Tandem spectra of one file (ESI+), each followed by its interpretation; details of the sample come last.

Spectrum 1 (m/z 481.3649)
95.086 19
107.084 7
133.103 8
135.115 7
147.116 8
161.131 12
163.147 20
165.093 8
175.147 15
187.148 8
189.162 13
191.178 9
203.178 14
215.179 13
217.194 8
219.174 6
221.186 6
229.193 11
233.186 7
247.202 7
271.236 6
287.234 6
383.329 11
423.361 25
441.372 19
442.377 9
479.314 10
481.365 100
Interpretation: Tentative composition C30H50NaO3+. (p = 0.66). Elutes at 457 s.
Peak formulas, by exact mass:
  147.116 C11H15+
  163.147 C12H19+
  187.148 C14H19+
  215.179 C16H23+
  217.194 C16H25+
  219.174 C15H23O+
  247.202 C15H28NaO+
  287.234 C18H32NaO+ (C12H18O2 lost)
  441.372 C30H49O2+ (HNaO lost)
  481.365 C30H50NaO3+ precursor

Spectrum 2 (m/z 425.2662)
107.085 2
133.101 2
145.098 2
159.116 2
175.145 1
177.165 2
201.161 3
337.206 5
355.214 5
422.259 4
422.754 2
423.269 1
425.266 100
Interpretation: Tentative composition C25H38NaO4+. A better scan would help confirm this. Elutes at 423 s.

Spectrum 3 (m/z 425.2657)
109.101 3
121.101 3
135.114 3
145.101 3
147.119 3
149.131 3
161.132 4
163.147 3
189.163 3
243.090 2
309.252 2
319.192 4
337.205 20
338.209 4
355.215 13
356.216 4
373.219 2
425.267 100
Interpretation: Tentative composition C25H38NaO4+. A better scan would help confirm this. Elutes at 425 s.

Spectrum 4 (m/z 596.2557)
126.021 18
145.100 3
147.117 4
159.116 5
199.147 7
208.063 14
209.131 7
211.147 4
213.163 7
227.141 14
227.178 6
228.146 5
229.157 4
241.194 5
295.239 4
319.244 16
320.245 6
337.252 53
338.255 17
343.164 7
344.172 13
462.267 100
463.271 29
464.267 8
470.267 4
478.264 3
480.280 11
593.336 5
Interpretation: Tentatively 3-Sulfocholyltaurine, CC(CCC(=O)NCCS(=O)(=O)O)C1CCC2C3C(O)CC4CC(OS(=O)(=O)O)CCC4(C)C3CC(O)C12C or a related isomer (C26H45NO10S2, [M+H]+). Class: Steroids and steroid derivatives. (p = 0.52). Elutes at 279 s.
Peak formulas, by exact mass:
  126.021 C2H8NO3S+
  159.116 C12H15+
  199.147 C15H19+
  208.063 C7H14NO4S+
  213.163 C16H21+
  227.178 C17H23+
  241.194 C18H25+
  319.244 C21H35S+
  337.252 C24H33O+
  462.267 C22H40NO9+ (C4H6OS2 lost)
  464.267 C22H42NO7S+ (C4H4O3S lost)
Structure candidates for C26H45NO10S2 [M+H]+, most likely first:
  3-Sulfocholyltaurine, CC(CCC(=O)NCCS(=O)(=O)O)C1CCC2C3C(O)CC4CC(OS(=O)(=O)O)CCC4(C)C3CC(O)C12C, p=0.40
  CC(CCC(=O)NCCS(=O)(=O)O)C1CCC2C3C(OS(=O)(=O)O)CC4CC(O)CCC4(C)C3CC(O)C12C, p=0.13
  CC(CCC(=O)NCCS(=O)(=O)O)C1CCC2C3C(OS(=O)(=O)O)C(O)C4CC(O)CCC4(C)C3CCC12C, p=0.06
  not listed, p=0.41

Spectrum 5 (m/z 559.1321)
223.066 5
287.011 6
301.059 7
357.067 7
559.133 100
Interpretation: Reads as siloxane background ion. A better scan would help confirm this. (p = 0.93). Elutes at 522 s.

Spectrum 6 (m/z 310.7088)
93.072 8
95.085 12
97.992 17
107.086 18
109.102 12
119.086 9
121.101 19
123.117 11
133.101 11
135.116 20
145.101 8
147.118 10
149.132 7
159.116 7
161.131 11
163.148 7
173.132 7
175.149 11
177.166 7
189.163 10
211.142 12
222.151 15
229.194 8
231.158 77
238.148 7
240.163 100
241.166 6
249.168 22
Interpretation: Small ions: 109.102 C8H13+, 95.085 C7H11+. Elutes at 454 s.

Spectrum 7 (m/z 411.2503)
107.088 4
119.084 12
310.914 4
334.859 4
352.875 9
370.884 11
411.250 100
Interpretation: Tentative composition C24H36NaO4+. A better scan would help confirm this. Elutes at 367 s.

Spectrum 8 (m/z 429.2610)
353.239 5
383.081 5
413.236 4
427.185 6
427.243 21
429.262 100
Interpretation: Ion formula C24H38NaO5+; adduct and structure open. A better scan would help confirm this. Elutes at 317 s.

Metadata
Organism: Mus musculus
MS platform: maXis
Preparation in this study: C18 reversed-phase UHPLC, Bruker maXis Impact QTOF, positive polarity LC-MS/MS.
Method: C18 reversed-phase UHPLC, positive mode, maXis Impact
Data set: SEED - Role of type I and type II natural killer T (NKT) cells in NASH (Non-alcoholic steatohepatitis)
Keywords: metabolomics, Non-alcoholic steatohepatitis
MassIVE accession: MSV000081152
